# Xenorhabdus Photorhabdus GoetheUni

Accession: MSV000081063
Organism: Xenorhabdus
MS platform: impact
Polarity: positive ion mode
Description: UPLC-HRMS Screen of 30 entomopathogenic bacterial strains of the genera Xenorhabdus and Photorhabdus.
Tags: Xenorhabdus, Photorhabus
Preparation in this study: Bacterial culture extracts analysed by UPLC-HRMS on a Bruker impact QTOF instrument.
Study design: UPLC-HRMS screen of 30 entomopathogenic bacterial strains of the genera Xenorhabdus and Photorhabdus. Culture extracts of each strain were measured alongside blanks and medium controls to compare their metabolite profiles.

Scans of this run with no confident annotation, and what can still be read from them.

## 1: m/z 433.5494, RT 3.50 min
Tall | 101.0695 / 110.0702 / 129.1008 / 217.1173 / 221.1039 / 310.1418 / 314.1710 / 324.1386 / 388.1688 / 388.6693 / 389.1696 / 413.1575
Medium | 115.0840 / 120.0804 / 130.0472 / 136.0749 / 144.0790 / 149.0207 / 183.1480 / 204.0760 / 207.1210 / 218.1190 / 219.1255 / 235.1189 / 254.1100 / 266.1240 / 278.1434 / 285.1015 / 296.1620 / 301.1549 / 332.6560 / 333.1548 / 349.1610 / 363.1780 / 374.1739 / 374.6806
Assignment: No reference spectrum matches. No confident formula. Small ions: 115.0840 C5H11N2O+, 101.0695 C4H9N2O+.

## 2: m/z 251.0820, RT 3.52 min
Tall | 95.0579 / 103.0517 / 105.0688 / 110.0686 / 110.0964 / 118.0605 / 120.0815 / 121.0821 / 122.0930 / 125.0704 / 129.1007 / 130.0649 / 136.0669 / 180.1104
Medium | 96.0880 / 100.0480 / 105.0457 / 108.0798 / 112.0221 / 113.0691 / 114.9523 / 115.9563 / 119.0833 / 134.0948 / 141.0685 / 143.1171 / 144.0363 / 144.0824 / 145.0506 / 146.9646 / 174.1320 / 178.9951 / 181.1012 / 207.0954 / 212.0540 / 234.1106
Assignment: Tentatively cyclo(methionylpropyl), CSCCC1NC(=O)C2CCCN2C1=O or a related isomer (C10H16N2O2S, [M+Na]+). Another ion of the same compound would help confirm this. Estimated probability 0.52.
Peaks: m/z 105.0457 C3H9N2S+ (C7H7NaO2 lost) | m/z 105.0688 C8H9+ (C2H7N2NaO2S lost) | m/z 108.0798 C7H10N+ (C3H6NNaO2S lost) | m/z 110.0964 C7H12N+ (C3H4NNaO2S lost) | m/z 112.0221 C5H6NS+ (C5H10NNaO2 lost) | m/z 118.0605 C6H9NNa+ (C4H7NO2S lost) | m/z 120.0815 C5H14NS+ (C5H2NNaO2 lost) | m/z 122.0930 C6H13NNa+ (C4H3NO2S lost) | m/z 125.0704 C6H9N2O+ (C4H7NaOS lost) | m/z 129.1007 C6H13N2O+ (C4H3NaOS lost) | m/z 130.0649 C9H8N+ (CH8NNaO2S lost) | m/z 134.0948 C9H12N+ (CH4NNaO2S lost) | m/z 141.0685 C6H14NaS+ (C4H2N2O2 lost) | m/z 143.1171 C7H15N2O+ (C3HNaOS lost) | m/z 144.0824 C7H14NS+ (C3H2NNaO2 lost)

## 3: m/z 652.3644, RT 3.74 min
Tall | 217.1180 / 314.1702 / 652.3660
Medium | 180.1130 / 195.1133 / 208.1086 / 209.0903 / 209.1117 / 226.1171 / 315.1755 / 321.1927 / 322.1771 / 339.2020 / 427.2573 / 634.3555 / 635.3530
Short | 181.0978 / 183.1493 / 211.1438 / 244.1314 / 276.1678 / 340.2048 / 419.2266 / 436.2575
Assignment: Likely formula C30H49N7O9 ([M+H]+, ion C30H50N7O9+). Class: Polypeptides. Estimated probability 0.90.
Peaks: m/z 195.1133 C15H15+ | m/z 208.1086 C15H14N+ | m/z 209.0903 C10H13N2O3+ | m/z 226.1171 C10H16N3O3+ | m/z 634.3555 C30H48N7O8+ (H2O lost) | m/z 652.3660 C30H50N7O9+ precursor
Chance of each structure for C30H49N7O9 [M+H]+: CC(C)CC(NC(=O)C1CCCN1C(=O)C(N)CCC(N)=O)C(=O)N1CCCC1C(=O)N1CCCC1C(=O)NC(C(=O)O)C(C)O (in silico): 13% | something else: 87%

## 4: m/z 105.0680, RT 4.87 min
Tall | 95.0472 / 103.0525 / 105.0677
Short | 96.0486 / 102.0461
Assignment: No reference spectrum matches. Formula candidates: C8H9+, score 0.60.

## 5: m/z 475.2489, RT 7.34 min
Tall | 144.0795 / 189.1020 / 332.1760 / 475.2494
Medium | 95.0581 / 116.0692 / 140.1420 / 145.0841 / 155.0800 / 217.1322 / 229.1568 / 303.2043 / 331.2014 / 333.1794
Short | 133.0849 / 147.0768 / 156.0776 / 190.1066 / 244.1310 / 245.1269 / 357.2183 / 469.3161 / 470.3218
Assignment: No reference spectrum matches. No confident formula. Small ions: 140.1420 C9H18N+, 116.0692 C5H10NO2+.

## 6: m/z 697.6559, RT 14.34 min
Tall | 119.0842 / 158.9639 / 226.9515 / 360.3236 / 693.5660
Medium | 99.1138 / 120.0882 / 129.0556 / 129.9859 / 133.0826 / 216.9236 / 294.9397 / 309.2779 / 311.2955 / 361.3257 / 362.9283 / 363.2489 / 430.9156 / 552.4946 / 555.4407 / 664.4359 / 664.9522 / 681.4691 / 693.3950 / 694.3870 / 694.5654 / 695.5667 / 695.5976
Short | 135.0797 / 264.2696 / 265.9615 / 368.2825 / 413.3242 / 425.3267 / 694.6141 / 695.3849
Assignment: Ion formula C44H86N2NaO2+; adduct and structure open. This scan alone may not settle the call. Some main peaks are unassigned, so the spectrum may be mixed.
